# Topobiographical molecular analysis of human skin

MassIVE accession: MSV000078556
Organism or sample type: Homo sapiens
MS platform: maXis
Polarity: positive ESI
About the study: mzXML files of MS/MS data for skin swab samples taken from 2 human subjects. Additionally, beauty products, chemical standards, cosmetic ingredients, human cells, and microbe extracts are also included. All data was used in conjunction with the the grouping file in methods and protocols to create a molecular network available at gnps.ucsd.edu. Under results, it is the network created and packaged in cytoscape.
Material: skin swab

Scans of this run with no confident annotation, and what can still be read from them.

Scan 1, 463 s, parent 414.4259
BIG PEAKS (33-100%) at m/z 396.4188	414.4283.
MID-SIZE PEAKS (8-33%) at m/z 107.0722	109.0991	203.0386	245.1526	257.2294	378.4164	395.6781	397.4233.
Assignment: Best ion formula, uncertain: C26H56NO2+. A better scan would help confirm this. Estimated probability 0.69.

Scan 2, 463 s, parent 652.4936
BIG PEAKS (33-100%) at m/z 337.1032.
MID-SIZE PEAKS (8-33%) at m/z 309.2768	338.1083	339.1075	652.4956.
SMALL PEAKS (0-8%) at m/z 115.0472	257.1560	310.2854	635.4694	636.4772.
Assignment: Ion formula C34H70NO10+; adduct and structure open. A better scan would help confirm this.

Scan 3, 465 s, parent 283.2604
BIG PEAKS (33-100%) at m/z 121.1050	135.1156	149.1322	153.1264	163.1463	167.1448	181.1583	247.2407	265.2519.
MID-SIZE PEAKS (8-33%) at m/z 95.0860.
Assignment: Best ion formula, uncertain: C18H35O2+. A better scan would help confirm this. Estimated probability 0.88.

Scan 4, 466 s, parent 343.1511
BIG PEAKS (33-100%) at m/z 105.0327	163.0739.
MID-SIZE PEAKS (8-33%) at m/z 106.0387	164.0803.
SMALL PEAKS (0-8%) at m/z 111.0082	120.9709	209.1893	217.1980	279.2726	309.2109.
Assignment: Ion C20H23O5+, likely [M+H]+ of C20H22O5; structure open. A better scan would help confirm this. Estimated probability 0.73.
Structure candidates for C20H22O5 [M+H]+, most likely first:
  Di(propylene glycol) dibenzoate, CC(COCC(C)OC(=O)c1ccccc1)OC(=O)c1ccccc1 (0.22)
  2-(2-benzoyloxypropoxy)propyl benzoate, CC(COC(=O)c1ccccc1)OCC(C)OC(=O)c1ccccc1 (0.13)
  3-(3-benzoyloxypropoxy)propyl benzoate, O=C(OCCCOCCCOC(=O)c1ccccc1)c1ccccc1 (0.07)
  none of these (0.58)

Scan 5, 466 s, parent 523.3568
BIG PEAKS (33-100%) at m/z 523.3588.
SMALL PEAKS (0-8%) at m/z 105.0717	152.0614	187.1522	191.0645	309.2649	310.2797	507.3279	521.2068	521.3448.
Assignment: Best ion formula, uncertain: C28H52NaO7+. Another ion of the same compound would help confirm this.

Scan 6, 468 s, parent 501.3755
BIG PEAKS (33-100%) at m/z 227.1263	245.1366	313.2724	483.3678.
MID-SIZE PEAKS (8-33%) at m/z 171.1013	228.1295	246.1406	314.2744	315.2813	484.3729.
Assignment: Best ion formula, uncertain: C28H53O7+.

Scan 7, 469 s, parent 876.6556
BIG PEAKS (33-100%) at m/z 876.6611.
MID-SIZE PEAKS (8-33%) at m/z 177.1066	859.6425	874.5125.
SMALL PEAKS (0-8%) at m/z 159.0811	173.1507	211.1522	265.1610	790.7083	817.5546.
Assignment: Ion formula C44H94NO15+; adduct and structure open. A better scan would help confirm this.

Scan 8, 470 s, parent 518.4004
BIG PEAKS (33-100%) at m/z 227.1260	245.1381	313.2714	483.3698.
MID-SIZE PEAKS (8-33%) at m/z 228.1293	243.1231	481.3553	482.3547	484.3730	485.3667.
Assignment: Best ion formula, uncertain: C28H56NO7+.

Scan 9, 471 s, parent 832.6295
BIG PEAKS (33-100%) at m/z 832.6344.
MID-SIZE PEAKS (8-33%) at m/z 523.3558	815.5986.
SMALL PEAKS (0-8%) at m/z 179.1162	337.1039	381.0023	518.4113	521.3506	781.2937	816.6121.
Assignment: Ion formula C42H90NO14+; adduct and structure open. A better scan would help confirm this.

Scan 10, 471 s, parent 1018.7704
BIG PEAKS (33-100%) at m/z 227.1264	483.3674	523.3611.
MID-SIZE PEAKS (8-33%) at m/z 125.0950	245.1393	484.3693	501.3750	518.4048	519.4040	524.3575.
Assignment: Ion formula C56H108NO14+; adduct and structure open. Another ion of the same compound would help confirm this. Estimated probability 0.98.

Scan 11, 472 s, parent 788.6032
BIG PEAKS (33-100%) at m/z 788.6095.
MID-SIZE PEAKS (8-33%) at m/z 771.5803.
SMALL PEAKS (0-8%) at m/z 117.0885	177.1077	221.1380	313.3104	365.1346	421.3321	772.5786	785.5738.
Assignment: Ion formula C40H86NO13+; adduct and structure open. A better scan would help confirm this. Estimated probability 0.90.

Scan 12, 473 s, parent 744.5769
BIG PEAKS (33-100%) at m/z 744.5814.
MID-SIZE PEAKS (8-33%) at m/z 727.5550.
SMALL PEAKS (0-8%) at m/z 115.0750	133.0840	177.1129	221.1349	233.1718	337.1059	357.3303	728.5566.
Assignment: Ion C38H82NO12+, likely [M+NH4]+ of C38H78O12; structure open. A better scan would help confirm this. Estimated probability 0.84.
Structure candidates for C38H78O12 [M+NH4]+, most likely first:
  CCCCCCCCCCCCCCCCOCCOCCOCCOCCOCCOCCOCCOCCOCCOCCOCCO (0.39)
  none of these (0.61)

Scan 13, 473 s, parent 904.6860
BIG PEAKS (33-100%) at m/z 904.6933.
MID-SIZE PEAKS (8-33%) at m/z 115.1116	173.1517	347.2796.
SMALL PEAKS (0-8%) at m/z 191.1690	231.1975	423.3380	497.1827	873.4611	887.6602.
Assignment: Best ion formula, uncertain: C46H98NO15+. Another ion of the same compound would help confirm this. Estimated probability 0.70.

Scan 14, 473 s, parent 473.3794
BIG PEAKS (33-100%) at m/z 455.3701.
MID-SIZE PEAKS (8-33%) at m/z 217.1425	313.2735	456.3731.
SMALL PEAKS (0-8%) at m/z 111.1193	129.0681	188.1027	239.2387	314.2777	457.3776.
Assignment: Best ion formula, uncertain: C27H53O6+.

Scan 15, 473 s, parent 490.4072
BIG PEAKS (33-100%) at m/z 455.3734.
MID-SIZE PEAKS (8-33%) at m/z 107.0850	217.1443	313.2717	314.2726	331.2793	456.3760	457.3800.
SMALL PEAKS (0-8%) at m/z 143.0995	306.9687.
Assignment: Best ion formula, uncertain: C27H56NO6+.

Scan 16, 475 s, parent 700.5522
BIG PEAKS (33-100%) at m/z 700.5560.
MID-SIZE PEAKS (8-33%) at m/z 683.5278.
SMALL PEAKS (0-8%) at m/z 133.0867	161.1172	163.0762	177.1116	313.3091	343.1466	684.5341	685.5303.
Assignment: Ion C36H78NO11+, likely [M+NH4]+ of C36H74O11; structure open. A better scan would help confirm this. Estimated probability 0.71.
Structure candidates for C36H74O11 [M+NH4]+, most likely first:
  CCCCCCCCCCCCCCCCOCCOCCOCCOCCOCCOCCOCCOCCOCCOCCO (0.30)
  none of these (0.70)

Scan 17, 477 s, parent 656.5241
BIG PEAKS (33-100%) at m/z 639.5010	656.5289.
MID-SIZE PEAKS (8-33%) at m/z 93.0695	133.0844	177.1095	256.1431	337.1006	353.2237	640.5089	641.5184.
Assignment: Best ion formula, uncertain: C34H74NO10+. A better scan would help confirm this.

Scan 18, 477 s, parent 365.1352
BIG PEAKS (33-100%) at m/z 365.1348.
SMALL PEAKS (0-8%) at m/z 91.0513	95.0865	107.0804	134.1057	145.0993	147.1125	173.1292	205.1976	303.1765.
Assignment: Ion formula C20H22NaO5+; adduct and structure open. Another ion of the same compound would help confirm this.

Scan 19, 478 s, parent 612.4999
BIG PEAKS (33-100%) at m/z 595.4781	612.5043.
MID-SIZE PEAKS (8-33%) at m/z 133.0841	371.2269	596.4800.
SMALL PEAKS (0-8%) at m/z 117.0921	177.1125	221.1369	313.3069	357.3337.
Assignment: Ion C32H70NO9+, likely [M+NH4]+ of C32H66O9; structure open. Estimated probability 0.77.
Structure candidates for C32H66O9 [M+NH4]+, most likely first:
  CCCCCCCCCCCCCCCCOCCOCCOCCOCCOCCOCCOCCOCCO (0.52)
  none of these (0.48)

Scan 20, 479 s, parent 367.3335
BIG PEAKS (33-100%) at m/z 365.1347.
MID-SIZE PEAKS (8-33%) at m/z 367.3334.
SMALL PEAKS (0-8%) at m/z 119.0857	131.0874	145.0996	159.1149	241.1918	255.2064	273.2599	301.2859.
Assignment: Best ion formula, uncertain: C27H43+. A better scan would help confirm this. Some main peaks are unassigned, so the spectrum may be mixed.

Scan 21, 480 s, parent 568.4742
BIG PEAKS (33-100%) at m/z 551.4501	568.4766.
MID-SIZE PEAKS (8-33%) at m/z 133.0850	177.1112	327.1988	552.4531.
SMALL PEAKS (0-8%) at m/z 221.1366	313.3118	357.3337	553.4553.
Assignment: Tentatively CCCCCCCCCCCCCCCCOCCOCCOCCOCCOCCOCCOCCO or a related isomer (C30H62O8, [M+NH4]+). Likely class: Organooxygen compounds. Estimated probability 0.50.
Structure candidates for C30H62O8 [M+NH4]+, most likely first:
  CCCCCCCCCCCCCCCCOCCOCCOCCOCCOCCOCCOCCO (0.50)
  CCCCCCCCC(CCCCCC)COCCOCCOCCOCCOCCOCCOCCO (0.04)
  none of these (0.46)

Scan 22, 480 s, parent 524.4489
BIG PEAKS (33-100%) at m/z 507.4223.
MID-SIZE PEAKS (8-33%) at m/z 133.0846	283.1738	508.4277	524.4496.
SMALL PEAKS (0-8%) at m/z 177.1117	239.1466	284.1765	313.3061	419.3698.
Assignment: Ion C28H62NO7+, likely [M+NH4]+ of C28H58O7; structure open. A better scan would help confirm this. Estimated probability 0.93.
Structure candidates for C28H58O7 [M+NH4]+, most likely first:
  CCCCCCCCCCCCCCCCOCCOCCOCCOCCOCCOCCO (0.47)
  none of these (0.53)

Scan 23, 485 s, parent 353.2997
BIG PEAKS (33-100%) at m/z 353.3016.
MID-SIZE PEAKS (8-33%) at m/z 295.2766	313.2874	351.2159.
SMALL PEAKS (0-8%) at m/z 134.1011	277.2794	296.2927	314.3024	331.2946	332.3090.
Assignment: Best ion formula, uncertain: C20H42NaO3+. Another ion of the same compound would help confirm this.

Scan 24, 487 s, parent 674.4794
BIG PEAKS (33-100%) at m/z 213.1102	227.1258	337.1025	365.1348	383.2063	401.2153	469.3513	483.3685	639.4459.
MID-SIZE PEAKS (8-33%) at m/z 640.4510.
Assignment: Best ion formula, uncertain: C36H68NO10+. Likely class: Glycerolipids. A better scan would help confirm this. Estimated probability 0.89.

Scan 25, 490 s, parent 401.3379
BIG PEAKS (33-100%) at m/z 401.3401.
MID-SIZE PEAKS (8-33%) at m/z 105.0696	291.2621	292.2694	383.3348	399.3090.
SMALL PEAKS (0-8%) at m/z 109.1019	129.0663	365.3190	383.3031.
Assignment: Ion formula C27H45O2+; adduct and structure open. A better scan would help confirm this.

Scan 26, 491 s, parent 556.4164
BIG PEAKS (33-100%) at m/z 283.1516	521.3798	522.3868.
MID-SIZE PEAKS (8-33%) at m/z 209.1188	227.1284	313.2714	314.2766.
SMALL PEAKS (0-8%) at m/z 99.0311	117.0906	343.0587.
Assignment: Best ion formula, uncertain: C31H58NO7+.

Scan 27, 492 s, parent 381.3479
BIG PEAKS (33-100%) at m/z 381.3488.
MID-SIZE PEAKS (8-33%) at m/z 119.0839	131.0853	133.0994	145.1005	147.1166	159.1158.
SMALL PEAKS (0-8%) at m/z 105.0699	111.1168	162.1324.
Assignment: Best ion formula, uncertain: C28H45+. A better scan would help confirm this. Estimated probability 0.72.

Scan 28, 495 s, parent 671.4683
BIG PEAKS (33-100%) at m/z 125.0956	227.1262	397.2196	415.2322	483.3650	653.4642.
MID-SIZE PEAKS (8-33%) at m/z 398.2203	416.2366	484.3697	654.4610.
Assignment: Best ion formula, uncertain: C37H67O10+.

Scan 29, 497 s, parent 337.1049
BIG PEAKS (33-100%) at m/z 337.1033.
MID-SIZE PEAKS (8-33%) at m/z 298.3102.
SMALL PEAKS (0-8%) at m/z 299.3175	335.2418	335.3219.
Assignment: Ion formula C18H18NaO5+; adduct and structure open. Another ion of the same compound would help confirm this.

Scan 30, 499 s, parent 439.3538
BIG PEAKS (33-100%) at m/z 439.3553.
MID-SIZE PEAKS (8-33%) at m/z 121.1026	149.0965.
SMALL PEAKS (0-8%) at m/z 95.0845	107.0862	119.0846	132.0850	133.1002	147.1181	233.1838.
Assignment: Best ion formula, uncertain: C30H47O2+. A better scan would help confirm this.
